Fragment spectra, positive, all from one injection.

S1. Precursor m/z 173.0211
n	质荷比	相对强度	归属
1	85.0291	63
2	88.0764	18
3	95.0133	21
4	95.0495	17
5	98.0605	29
6	98.9847	1000	H4O4P+ (loss of C3H6O2)
7	99.0446	24
8	99.0638	46
9	113.0237	44
10	113.0599	21
11	113.0717	17
12	123.0080	54
13	141.0186	20
14	155.0346	18
Tentative composition C3H10O6P+. The call may need more than this one scan. Estimated probability 0.84. RT 0.6 min.
Ranked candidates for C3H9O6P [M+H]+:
- Glycerol 3-phosphate, O=P(O)(O)OCC(O)CO: 0.38
- Glycerol 2-phosphate, O=P(O)(O)OC(CO)CO: 0.10
- none of these: 0.52

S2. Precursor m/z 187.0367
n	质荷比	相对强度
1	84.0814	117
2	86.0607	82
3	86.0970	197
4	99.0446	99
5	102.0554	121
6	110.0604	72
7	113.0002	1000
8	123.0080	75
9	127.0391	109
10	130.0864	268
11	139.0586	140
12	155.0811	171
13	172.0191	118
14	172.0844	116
Fragments with one fitting formula: 110.0604 C6H8NO+, 99.0446 C5H7O2+. RT 0.6 min.

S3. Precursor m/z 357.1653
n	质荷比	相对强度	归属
1	100.0765	44	C5H10NO+
2	141.0908	46	C8H13O2+
3	251.1034	64	C12H15N2O4+
4	282.1213	88	C13H18N2O5+•
5	283.1281	101
6	294.0974	46	C14H16NO6+ (loss of C2H9NO)
7	297.1433	113
8	310.1154	129
9	311.1237	131	C14H19N2O6+ (loss of C2H6O)
10	322.0944	51
11	339.1159	74
12	340.0997	86
13	340.1402	46	C16H22NO7+ (loss of NH3)
14	357.1671	1000	C16H25N2O7+ (precursor)
Tentative composition C16H25N2O7+. This ion alone may not settle the call. Estimated probability 0.59. RT 2.5 min.

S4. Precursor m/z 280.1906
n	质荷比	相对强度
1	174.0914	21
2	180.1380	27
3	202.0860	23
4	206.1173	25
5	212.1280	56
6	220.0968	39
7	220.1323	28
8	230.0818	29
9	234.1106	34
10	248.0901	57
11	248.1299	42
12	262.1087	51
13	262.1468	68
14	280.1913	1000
Tentative composition C16H26NO3+. RT 3.6 min.

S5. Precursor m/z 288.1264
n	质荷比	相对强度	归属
1	79.0548	88	C6H7+
2	91.0548	150	C7H7+
3	93.0704	1000	C7H9+
4	95.0497	78	C6H7O+
5	97.0653	94	C6H9O+
6	121.0651	212	C8H9O+
7	153.0910	198	C9H13O2+
8	193.0858	80	C11H13O3+ (loss of C2H9NOS)
9	212.1435	93
10	221.0810	63
11	225.1121	76	C12H17O4+ (loss of CH5NS)
12	239.0912	71
13	253.1074	112
14	288.1263	73	C13H22NO4S+ (precursor)
Tentative composition C13H22NO4S+. Estimated probability 0.87. RT 5.3 min.

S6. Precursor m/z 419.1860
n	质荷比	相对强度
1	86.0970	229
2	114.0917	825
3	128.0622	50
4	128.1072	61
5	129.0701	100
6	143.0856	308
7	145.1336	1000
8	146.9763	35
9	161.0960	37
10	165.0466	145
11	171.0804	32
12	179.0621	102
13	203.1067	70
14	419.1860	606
Fragments with one fitting formula: 145.1336 C7H17N2O+, 143.0856 C11H11+, 129.0701 C10H9+, 128.1072 C7H14NO+, 114.0917 C6H12NO+, 86.0970 C5H12N+. Commonly read as 86.0970 (leucine or isoleucine immonium), though other structures fit. RT 7.0 min.

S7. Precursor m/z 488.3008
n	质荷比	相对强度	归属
1	93.0705	72	C7H9+
2	110.0968	729	C7H12N+
3	287.1282	64	C17H19O4+
4	301.1079	91	C17H17O5+
5	329.1024	60
6	333.1342	70	C18H21O6+
7	343.1180	65
8	361.1289	123
9	379.1395	62
10	393.1519	98
11	421.1411	80
12	439.1547	68
13	470.2916	71	C28H40NO5+ (loss of H2O)
14	488.3014	1000	C28H42NO6+ (precursor)
Tentative composition C28H42NO6+. Estimated probability 0.88. RT 7.3 min.

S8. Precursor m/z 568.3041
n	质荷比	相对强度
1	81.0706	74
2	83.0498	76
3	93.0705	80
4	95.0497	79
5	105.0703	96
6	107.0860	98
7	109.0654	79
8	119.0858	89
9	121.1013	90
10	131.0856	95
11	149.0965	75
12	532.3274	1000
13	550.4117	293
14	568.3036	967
Fragments with one fitting formula: 149.0965 C10H13O+, 131.0856 C10H11+, 121.1013 C9H13+, 119.0858 C9H11+, 109.0654 C7H9O+, 107.0860 C8H11+, 105.0703 C8H9+, 95.0497 C6H7O+, 93.0705 C7H9+, 83.0498 C5H7O+, 81.0706 C6H9+. RT 8.6 min.

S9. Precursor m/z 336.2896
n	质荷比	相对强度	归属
1	81.0705	41	C6H9+
2	84.0814	220	C5H10N+
3	121.0649	60	C8H9O+
4	145.1011	42
5	149.0599	97	C9H9O2+
6	201.1642	53
7	219.1742	53	C15H23O+
8	262.1798	73
9	301.1799	51
10	304.1202	42
11	304.1912	66
12	319.1537	62
13	319.1906	55
14	336.2896	1000	C21H38NO2+ (precursor)
Tentative composition C21H38NO2+. Estimated probability 0.89. RT 8.6 min.

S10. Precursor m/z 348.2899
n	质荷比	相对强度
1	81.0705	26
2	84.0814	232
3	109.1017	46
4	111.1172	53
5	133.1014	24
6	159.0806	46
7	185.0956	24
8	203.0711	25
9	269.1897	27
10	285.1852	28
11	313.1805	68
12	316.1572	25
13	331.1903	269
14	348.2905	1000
Fragments with one fitting formula: 133.1014 C10H13+, 111.1172 C8H15+, 109.1017 C8H13+, 84.0814 C5H10N+, 81.0705 C6H9+. Commonly read as 84.0814 (lysine or pipecolate immonium), though other structures fit. RT 8.9 min.

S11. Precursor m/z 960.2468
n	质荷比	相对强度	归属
1	85.0290	143	C4H5O2+
2	103.0395	225	C4H7O3+
3	113.0237	1000	C5H5O3+
4	131.0341	27
5	163.0605	16
6	201.0394	12
7	229.0337	10
8	243.0499	194	C10H11O7+
9	261.0607	12
10	359.0614	12
Tentative composition C36H50NO29+. Estimated probability 0.64. RT 9.0 min.
Ranked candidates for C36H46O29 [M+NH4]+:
- COC(=O)CC(OC(=O)CC(OC(=O)CC(O)C(=O)OC(CC(=O)OC(CC(=O)OC)C(=O)OC)C(=O)OC(CC(=O)OC)C(=O)OC)C(=O)OC(CC(=O)OC)C(=O)OC)C(=O)OC: 0.30
- none of these: 0.70

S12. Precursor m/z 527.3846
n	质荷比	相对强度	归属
1	79.0549	79	C6H7+
2	81.0705	71	C6H9+
3	93.0704	74	C7H9+
4	95.0495	114	C6H7O+
5	95.0860	77	C7H11+
6	105.0703	70	C8H9+
7	107.0862	96	C8H11+
8	109.0654	76	C7H9O+
9	119.0859	75	C9H11+
10	121.1016	75	C9H13+
11	135.0810	96	C9H11O+
12	147.0806	83	C10H11O+
13	509.3741	77	C32H49N2O3+ (loss of H2O)
14	527.3852	1000	C32H51N2O4+ (precursor)
Tentative composition C32H51N2O4+. A better scan would help confirm this. Estimated probability 0.80. RT 9.1 min.

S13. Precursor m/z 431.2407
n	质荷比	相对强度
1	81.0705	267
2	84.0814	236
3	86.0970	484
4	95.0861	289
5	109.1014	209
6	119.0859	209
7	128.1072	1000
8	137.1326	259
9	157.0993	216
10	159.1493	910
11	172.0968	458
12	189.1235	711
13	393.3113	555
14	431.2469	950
Fragments with one fitting formula: 159.1493 C8H19N2O+, 137.1326 C10H17+, 128.1072 C7H14NO+, 119.0859 C9H11+, 109.1014 C8H13+, 95.0861 C7H11+, 86.0970 C5H12N+, 84.0814 C5H10N+, 81.0705 C6H9+. Commonly read as 86.0970 (leucine or isoleucine immonium), 84.0814 (lysine or pipecolate immonium), though other structures fit. RT 9.5 min.

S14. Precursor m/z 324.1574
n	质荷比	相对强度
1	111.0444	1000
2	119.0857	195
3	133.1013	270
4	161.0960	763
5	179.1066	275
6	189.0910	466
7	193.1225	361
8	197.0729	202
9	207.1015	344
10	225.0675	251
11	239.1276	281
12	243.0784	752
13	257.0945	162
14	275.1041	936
Reads as calcium adduct ion (CaC12H27N3O3Na+). Estimated probability 0.54. RT 9.5 min.

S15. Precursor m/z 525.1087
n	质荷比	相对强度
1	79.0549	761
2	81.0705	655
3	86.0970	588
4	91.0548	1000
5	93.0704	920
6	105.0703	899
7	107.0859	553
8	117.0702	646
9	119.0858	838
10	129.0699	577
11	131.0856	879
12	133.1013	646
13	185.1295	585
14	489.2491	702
Fragments with one fitting formula: 133.1013 C10H13+, 131.0856 C10H11+, 129.0699 C10H9+, 119.0858 C9H11+, 117.0702 C9H9+, 107.0859 C8H11+, 105.0703 C8H9+, 93.0704 C7H9+, 91.0548 C7H7+, 86.0970 C5H12N+, 81.0705 C6H9+, 79.0549 C6H7+. Commonly read as 91.0548 (benzyl or tropylium), 86.0970 (leucine or isoleucine immonium), though other structures fit. RT 9.6 min.

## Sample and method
Source given for the study: environmental samples
MS platform: Q Exactive
Preparation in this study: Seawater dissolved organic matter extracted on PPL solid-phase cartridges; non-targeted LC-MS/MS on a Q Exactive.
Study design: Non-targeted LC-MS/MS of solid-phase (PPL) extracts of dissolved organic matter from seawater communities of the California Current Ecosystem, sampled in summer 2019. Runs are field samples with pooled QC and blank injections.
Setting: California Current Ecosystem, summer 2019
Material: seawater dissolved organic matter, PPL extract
Extract: PPL solid-phase extraction
Project: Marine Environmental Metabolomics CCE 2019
